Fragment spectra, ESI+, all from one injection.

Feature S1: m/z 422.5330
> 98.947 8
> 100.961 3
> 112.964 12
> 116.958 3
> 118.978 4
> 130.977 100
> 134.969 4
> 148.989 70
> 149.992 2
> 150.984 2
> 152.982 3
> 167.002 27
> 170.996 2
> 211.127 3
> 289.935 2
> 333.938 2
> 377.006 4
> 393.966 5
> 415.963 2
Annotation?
Reads as inorganic or metal-containing ion. Elutes at 148 s.

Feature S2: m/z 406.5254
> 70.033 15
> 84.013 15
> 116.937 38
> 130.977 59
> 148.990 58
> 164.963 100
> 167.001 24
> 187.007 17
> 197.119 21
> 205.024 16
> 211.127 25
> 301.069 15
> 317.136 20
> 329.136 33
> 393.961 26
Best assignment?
Reads as inorganic or metal-containing ion. A better scan would help confirm this. Elutes at 174 s.

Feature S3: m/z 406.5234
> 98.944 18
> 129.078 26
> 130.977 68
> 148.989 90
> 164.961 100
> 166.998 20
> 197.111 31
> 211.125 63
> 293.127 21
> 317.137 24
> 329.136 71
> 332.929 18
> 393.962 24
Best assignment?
Reads as inorganic or metal-containing ion. A better scan would help confirm this. Elutes at 178 s.

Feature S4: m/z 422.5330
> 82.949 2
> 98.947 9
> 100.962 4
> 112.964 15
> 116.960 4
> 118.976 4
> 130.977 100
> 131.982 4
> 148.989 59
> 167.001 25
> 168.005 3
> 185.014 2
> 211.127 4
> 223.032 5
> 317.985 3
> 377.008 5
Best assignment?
Reads as inorganic or metal-containing ion. Elutes at 151 s.

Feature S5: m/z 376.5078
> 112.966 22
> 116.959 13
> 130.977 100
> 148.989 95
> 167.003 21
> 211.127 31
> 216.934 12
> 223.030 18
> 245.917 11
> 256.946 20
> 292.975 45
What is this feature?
Reads as inorganic or metal-containing ion. Elutes at 148 s.

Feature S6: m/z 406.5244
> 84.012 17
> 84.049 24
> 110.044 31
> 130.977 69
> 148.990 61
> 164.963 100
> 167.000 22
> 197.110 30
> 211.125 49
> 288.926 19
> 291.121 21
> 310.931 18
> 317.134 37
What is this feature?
Reads as inorganic or metal-containing ion. A better scan would help confirm this. Elutes at 180 s.

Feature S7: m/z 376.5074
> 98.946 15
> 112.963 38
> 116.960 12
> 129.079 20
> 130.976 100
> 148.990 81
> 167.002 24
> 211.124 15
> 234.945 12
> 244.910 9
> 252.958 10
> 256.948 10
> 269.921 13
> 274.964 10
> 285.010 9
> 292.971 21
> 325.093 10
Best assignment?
Reads as inorganic or metal-containing ion. A better scan would help confirm this. Elutes at 152 s.

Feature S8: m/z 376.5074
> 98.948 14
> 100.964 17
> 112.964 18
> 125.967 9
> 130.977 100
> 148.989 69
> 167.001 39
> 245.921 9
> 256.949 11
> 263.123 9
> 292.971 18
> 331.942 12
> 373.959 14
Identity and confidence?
Reads as inorganic or metal-containing ion. Elutes at 154 s.

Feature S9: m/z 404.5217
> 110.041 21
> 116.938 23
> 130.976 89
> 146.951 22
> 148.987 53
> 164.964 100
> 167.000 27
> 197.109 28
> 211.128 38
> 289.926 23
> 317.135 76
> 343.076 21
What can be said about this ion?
Reads as inorganic or metal-containing ion. A better scan would help confirm this. Elutes at 171 s.

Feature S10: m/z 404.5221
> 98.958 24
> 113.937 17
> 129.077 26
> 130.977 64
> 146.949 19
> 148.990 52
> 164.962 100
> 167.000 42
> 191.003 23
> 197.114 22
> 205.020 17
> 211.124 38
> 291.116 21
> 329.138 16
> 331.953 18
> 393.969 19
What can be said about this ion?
Reads as inorganic or metal-containing ion. A better scan would help confirm this. Elutes at 181 s.

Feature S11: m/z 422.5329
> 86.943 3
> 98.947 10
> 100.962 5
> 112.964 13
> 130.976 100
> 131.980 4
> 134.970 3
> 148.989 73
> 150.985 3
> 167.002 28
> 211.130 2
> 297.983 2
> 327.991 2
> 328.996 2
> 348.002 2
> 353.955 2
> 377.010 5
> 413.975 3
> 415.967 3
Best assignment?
Reads as inorganic or metal-containing ion. Elutes at 150 s.

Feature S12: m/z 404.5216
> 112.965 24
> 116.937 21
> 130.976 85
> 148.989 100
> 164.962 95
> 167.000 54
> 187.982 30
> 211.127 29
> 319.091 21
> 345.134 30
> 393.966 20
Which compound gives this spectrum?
Reads as inorganic or metal-containing ion. Elutes at 179 s.

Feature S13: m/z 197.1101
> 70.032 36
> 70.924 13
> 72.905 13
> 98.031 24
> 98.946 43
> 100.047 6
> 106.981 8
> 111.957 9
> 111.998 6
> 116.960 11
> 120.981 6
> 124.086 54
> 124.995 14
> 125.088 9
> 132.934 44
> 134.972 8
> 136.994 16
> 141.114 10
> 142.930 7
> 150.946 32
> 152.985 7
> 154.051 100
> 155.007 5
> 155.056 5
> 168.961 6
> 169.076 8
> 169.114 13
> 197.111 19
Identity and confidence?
Mass differences fit CO to 169.114. Elutes at 161 s.

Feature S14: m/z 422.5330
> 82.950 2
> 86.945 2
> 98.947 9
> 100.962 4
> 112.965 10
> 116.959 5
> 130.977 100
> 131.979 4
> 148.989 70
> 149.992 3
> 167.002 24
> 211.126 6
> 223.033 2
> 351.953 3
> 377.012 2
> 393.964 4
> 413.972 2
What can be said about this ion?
Reads as inorganic or metal-containing ion. Elutes at 153 s.

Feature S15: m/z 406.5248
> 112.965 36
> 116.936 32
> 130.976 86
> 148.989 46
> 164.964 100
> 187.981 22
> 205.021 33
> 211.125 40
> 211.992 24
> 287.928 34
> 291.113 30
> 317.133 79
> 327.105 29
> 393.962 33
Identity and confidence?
Reads as inorganic or metal-containing ion. A better scan would help confirm this. Elutes at 183 s.

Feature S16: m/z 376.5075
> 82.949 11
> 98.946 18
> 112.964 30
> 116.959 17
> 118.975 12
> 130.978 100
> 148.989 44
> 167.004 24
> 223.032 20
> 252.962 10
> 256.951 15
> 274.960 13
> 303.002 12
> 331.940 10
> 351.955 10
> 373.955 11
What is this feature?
Reads as inorganic or metal-containing ion. A better scan would help confirm this. Elutes at 151 s.

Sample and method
Source given for the study: Skin microbe isolates
MS platform: impact HD
Medium: TSB
Setting: human skin isolate
Extract: SPE HLB, 100% MeOH elution
Material: culture extract of skin isolate
Dataset: Human Skin Microbiome Isolates
Keywords: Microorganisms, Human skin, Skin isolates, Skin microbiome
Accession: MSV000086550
